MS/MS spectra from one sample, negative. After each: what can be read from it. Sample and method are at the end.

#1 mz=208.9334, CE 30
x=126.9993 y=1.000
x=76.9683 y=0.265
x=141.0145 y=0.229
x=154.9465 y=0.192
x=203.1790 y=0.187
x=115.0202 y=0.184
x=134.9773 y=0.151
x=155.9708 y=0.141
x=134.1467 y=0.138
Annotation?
Reads as inorganic or metal-containing ion. This scan alone may not settle the call. RT = 6.1 min

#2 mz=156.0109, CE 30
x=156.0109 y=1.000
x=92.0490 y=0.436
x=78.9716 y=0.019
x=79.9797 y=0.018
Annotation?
Candidate ion formulas, none certain: C6H6NO2S- (80% of fragment height). Top candidate: [M-H]- of C6H7NO2S. RT = 6.0 min

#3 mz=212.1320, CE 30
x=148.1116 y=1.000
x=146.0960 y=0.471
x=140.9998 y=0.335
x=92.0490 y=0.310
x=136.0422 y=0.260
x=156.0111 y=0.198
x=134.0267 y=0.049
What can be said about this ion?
Unknown. The spectrum may be mixed. RT = 6.0 min

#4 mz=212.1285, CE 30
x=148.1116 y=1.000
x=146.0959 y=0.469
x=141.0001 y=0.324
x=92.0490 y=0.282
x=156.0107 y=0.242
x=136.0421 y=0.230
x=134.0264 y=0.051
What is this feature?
Precursor loses CH2O2 + H2O to 148.1116. The spectrum may be mixed. RT = 6.0 min

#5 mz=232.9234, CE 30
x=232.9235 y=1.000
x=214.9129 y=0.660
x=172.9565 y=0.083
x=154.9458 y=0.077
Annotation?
Reads as inorganic or metal-containing ion. RT = 6.0 min

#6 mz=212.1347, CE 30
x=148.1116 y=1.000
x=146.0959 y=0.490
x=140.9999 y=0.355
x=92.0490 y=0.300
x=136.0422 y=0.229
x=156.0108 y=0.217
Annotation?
Unassigned. The spectrum may be mixed. RT = 6.1 min

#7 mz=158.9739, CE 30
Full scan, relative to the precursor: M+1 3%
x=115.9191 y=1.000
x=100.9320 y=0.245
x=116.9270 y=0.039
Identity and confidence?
Reads as inorganic or metal-containing ion. RT = 6.0 min

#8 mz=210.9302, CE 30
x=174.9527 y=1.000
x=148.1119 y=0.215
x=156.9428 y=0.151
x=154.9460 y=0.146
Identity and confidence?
Reads as inorganic or metal-containing ion. RT = 6.1 min

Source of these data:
Species: Homo sapiens
MS platform: Thermo Q Exactive Plus Orbitrap
Method: CSH, negative mode
Material: jejunum lumen supernatant
Time: time point 4
This injection: factor: Time point 4
Data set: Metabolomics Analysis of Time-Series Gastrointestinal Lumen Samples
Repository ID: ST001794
